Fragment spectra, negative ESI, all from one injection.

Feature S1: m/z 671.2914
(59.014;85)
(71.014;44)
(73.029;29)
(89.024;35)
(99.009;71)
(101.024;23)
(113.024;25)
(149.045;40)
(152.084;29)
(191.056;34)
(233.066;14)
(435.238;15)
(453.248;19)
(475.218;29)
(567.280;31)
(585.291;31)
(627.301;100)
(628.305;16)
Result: Ion C32H47O15-, likely [M-H]- of C32H48O15; structure open. (p = 0.92). Collision energy 27.5.
Fragment ions: 59.014 = C2H3O2- | 71.014 = C3H3O2- | 73.029 = C3H5O2- | 89.024 = C3H5O3- | 99.009 = C4H3O3- | 101.024 = C4H5O3- | 113.024 = C5H5O3- | 149.045 = C5H9O5- | 152.084 = C9H12O2-• | 191.056 = C7H11O6- | 233.066 = C9H13O7-

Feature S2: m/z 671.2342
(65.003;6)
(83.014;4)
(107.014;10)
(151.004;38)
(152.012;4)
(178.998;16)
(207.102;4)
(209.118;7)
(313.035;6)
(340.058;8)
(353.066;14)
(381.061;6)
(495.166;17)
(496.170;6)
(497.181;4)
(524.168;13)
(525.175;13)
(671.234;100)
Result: Tentative composition C34H39O14-. (p = 0.81). Collision energy 27.5.
Fragment ions: 65.003 = C4HO- | 83.014 = C4H3O2- | 152.012 = C7H4O4-• | 209.118 = C12H17O3- | 353.066 = C19H13O7- | 495.166 = C27H27O9- | 524.168 = C28H28O10-• | 671.234 = C34H39O14- (precursor)

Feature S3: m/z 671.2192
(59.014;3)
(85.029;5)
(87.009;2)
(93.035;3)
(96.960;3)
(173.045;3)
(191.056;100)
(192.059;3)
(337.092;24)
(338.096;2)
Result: Tentative composition C30H39O17-. (p = 0.66). Collision energy 27.5.
Fragment ions: 85.029 = C4H5O2- | 191.056 = C7H11O6-

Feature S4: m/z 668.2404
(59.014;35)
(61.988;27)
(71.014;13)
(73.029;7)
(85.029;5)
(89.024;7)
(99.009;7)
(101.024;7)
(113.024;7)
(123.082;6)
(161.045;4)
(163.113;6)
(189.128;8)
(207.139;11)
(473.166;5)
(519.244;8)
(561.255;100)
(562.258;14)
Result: Small ions: 123.082 C8H11O-, 113.024 C5H5O3-, 101.024 C4H5O3-, 99.009 C4H3O3-, 89.024 C3H5O3-, 85.029 C4H5O2-, 73.029 C3H5O2-, 71.014 C3H3O2-, 59.014 C2H3O2-. Formula: undetermined. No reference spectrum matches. Collision energy 27.5.

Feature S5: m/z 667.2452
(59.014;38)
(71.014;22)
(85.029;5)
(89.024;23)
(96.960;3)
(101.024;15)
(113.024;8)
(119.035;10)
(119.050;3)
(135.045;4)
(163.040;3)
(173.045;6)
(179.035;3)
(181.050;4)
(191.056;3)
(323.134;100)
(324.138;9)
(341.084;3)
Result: Tentative composition C28H43O18-. (p = 0.85). Collision energy 27.5.
Fragment ions: 59.014 = C2H3O2- | 71.014 = C3H3O2- | 85.029 = C4H5O2- | 89.024 = C3H5O3- | 101.024 = C4H5O3- | 113.024 = C5H5O3- | 119.035 = C4H7O4- | 173.045 = C7H9O5- | 181.050 = C9H9O4- | 323.134 = C13H23O9-

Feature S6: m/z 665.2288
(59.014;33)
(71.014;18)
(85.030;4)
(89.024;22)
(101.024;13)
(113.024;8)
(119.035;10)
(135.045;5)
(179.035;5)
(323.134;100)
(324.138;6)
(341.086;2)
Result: Small ions: 113.024 C5H5O3-, 101.024 C4H5O3-, 89.024 C3H5O3-, 71.014 C3H3O2-, 59.014 C2H3O2-. Commonly read as 89.024 (lactate), though other structures fit. Ranked ion formulas (unconfirmed): C22H42N4O17P- 0.08. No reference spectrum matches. Collision energy 27.5.

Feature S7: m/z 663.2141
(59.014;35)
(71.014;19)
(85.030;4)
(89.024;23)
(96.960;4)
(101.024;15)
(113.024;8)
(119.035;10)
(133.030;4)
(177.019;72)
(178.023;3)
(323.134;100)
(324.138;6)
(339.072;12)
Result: Small ions: 113.024 C5H5O3-, 101.024 C4H5O3-, 89.024 C3H5O3-, 71.014 C3H3O2-, 59.014 C2H3O2-. Commonly read as 89.024 (lactate), though other structures fit. Formula: undetermined. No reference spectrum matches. Collision energy 27.5.

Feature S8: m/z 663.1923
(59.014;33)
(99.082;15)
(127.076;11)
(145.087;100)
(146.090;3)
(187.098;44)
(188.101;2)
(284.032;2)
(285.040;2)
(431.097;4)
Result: Small ions: 145.087 C7H13O3-, 127.076 C7H11O2-, 99.082 C6H11O-, 59.014 C2H3O2-. Formula: undetermined. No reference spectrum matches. Collision energy 27.5.

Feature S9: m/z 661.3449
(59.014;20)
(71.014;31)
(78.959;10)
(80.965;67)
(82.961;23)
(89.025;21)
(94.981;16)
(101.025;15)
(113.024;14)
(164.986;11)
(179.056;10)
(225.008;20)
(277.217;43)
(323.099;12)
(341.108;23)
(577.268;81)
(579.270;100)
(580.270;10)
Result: Ion C32H53O14-, likely [M+CH3COO]- of C30H50O12; structure open. Collision energy 27.5.

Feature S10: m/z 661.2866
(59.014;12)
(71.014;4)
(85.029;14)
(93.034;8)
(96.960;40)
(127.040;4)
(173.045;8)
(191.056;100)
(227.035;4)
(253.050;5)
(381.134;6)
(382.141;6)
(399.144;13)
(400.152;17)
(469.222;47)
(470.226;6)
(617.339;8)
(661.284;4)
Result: Tentative composition C34H45O13-. (p = 0.63). Collision energy 27.5.
Fragment ions: 59.014 = C2H3O2- | 71.014 = C3H3O2- | 85.029 = C4H5O2- | 93.034 = C6H5O- | 173.045 = C7H9O5- | 191.056 = C7H11O6- | 227.035 = C13H7O4- | 661.284 = C34H45O13- (precursor)

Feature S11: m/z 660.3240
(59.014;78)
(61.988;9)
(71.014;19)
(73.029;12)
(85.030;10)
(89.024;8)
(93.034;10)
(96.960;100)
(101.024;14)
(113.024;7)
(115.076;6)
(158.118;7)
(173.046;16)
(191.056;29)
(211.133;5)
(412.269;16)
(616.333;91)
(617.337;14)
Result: Tentative composition C31H50NO14-. Collision energy 27.5.

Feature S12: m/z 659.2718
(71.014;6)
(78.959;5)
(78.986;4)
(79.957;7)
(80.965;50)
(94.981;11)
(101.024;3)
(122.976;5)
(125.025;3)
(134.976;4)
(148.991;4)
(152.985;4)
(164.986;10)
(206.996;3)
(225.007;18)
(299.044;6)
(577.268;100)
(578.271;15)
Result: Small ions: 71.014 C3H3O2-. Formula: undetermined. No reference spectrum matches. Collision energy 27.5.

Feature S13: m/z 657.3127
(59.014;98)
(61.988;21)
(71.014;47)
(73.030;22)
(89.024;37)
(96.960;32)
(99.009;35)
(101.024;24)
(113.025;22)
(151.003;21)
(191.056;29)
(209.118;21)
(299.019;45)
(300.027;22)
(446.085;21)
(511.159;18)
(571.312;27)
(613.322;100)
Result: Tentative composition C32H49O14-. (p = 0.69). Collision energy 27.5.
Fragment ions: 59.014 = C2H3O2- | 71.014 = C3H3O2- | 73.030 = C3H5O2- | 89.024 = C3H5O3- | 99.009 = C4H3O3- | 101.024 = C4H5O3- | 113.025 = C5H5O3- | 191.056 = C7H11O6- | 209.118 = C12H17O3- | 571.312 = C29H47O11- loss of C3H2O3

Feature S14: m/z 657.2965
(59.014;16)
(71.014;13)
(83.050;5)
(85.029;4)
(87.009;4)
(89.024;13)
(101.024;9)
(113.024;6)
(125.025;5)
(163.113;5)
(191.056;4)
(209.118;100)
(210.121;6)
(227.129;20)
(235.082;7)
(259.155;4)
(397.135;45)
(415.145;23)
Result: Small ions: 113.024 C5H5O3-, 101.024 C4H5O3-, 89.024 C3H5O3-, 83.050 C5H7O-, 71.014 C3H3O2-, 59.014 C2H3O2-. Formula: undetermined. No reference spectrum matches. Collision energy 27.5.

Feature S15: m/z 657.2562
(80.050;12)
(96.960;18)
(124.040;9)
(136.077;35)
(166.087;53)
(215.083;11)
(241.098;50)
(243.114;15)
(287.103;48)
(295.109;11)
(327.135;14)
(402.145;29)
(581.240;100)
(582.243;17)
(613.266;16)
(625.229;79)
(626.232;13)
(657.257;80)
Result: Precursor loses CO2 to 613.266. Small ions: 136.077 C8H10NO-, 80.050 C5H6N-. Formula: undetermined. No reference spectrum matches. Collision energy 27.5.

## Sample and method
Study organism: Calystegia hederacea
MS platform: Q Exactive
Study: Reference metabolome of Calystegia hederacea, several tissues, redundant spectra removed
